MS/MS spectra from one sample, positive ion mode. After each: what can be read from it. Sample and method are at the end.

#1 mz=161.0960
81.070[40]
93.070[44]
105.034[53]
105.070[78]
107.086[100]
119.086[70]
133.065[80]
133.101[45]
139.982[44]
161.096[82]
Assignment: Losses from the precursor: C2H4 to 133.065, C2H2O to 119.086, C4H8 to 105.034. Low-mass fragments fit 133.065 C9H9O+, 119.086 C9H11+, 107.086 C8H11+, 105.070 C8H9+, 93.070 C7H9+, 81.070 C6H9+. Eluted at 14.5 min.

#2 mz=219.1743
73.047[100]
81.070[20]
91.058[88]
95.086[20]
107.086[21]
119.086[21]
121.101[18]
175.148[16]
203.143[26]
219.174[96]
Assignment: Ion formula C15H23O+; adduct and structure open. (p = 1.00). Eluted at 14.4 min.
Assigned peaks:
219.174 precursor
203.143 C14H19O+ (CH4 lost)
175.148 C13H19+ (C2H4O lost)
119.086 C9H11+
107.086 C8H11+
95.086 C7H11+
81.070 C6H9+

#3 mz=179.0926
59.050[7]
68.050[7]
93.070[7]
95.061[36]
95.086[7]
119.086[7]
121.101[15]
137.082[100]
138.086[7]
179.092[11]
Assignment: Likely formula C8H10N4O ([M+H]+, ion C8H11N4O+). (p = 0.86). Eluted at 14.5 min.
Assigned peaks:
179.092 precursor
137.082 C6H9N4+ (C2H2O lost)
95.061 C5H7N2+ (C3H4N2O lost)
68.050 C4H6N+
59.050 C3H7O+

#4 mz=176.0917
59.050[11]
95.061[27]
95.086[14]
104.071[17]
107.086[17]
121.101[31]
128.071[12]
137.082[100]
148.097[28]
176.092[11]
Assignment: Ion formula C7H14NO4+; adduct and structure open. Another ion of the same compound would help confirm this. Eluted at 14.4 min.

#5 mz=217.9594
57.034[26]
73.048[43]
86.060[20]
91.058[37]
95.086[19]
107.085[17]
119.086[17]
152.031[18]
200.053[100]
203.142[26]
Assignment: Reads as inorganic or metal-containing ion. This scan alone may not settle the call. (p = 0.78). Eluted at 14.4 min.

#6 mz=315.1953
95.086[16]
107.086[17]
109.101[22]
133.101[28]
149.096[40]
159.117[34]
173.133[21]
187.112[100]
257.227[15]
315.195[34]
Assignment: Tentatively CC(C)c1ccc2c(c1)C(=O)CC1C(C)(C(=O)O)CCCC21C or a related isomer (C20H26O3, [M+H]+). (p = 0.56). Eluted at 14.4 min.
Assigned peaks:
315.195 precursor
187.112 C13H15O+
149.096 C10H13O+
109.101 C8H13+
107.086 C8H11+
95.086 C7H11+
Possible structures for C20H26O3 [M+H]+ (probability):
15% CC(C)c1ccc2c(c1)C(=O)CC1C(C)(C(=O)O)CCCC21C
5% CC(C)c1ccc2c(c1)C(=O)CC1C(C)(OC=O)CCCC21C
5% C=C(CO)c1ccc2c(c1)CCC1C(C)(C(=O)O)CCCC21C
75% none of these

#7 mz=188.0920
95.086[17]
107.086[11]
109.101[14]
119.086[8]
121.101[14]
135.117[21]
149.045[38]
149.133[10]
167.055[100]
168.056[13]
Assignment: Reads as siloxane background ion. (p = 0.95). Eluted at 14.7 min.

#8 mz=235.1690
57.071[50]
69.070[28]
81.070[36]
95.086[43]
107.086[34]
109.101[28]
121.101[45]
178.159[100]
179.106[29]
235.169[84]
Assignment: Likely formula C15H22O2 ([M+H]+, ion C15H23O2+). (p = 0.92). Eluted at 14.4 min.
Assigned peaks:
235.169 precursor
179.106 C11H15O2+ (C4H8 lost)
109.101 C8H13+
107.086 C8H11+
95.086 C7H11+
81.070 C6H9+
69.070 C5H9+
57.071 C4H9+

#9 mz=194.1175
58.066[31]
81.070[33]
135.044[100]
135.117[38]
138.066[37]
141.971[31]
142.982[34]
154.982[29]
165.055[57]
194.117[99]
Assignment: Likely formula C11H15NO2 ([M+H]+, ion C11H16NO2+). (p = 0.83). Eluted at 14.3 min.
Assigned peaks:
194.117 precursor
135.044 C8H7O2+ (C3H9N lost)
81.070 C6H9+
58.066 C3H8N+
Possible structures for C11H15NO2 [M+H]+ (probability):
14% 1,3-Benzodioxolylbutanamine, CCC(N)Cc1ccc2c(c1)OCO2
6% 1-isocyanato-3-methyl-2-oxatricyclo[3.3.1.13,7]decane, CC12CC3CC(C1)CC(N=C=O)(C3)O2
80% none of these

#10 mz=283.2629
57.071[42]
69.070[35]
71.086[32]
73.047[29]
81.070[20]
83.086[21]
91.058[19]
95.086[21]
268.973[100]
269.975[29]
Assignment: Ion formula C18H35O2+; adduct and structure open. (p = 1.00). Eluted at 14.4 min.
Assigned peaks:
95.086 C7H11+
83.086 C6H11+
81.070 C6H9+
71.086 C5H11+
69.070 C5H9+
57.071 C4H9+

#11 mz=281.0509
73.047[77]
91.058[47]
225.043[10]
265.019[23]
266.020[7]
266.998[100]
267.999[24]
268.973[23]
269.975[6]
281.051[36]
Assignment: Reads as siloxane background ion. (p = 0.95). Eluted at 14.4 min.

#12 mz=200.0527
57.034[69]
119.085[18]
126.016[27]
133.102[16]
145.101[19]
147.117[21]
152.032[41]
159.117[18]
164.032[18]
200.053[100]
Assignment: Losses from the precursor: 2 H2O to 164.032. Eluted at 14.4 min.

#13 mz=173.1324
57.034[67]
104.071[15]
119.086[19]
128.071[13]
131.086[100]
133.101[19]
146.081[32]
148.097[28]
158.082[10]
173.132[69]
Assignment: Ion formula C13H17+; adduct and structure open. May be an in-source fragment. Eluted at 14.4 min.

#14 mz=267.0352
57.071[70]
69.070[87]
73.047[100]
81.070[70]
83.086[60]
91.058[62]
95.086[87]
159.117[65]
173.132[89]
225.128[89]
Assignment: Unassigned. Eluted at 14.5 min.

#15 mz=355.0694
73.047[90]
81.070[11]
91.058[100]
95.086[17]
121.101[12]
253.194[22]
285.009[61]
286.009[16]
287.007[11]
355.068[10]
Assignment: Reads as siloxane background ion. (p = 0.95). Eluted at 14.6 min.

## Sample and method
Source given for the study: environmental samples
Instrument: Q Exactive HF
Preparation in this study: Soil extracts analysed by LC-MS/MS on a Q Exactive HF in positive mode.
Study design: Non-targeted LC-MS/MS profiling of the soil metabolome from a forest, sampled. The runs are soil samples with blanks and pooled QC; no treatment groups are defined.
Sample: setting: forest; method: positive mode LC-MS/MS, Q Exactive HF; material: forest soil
Study: Tuebingen Forest Soil Meta-Metabolome
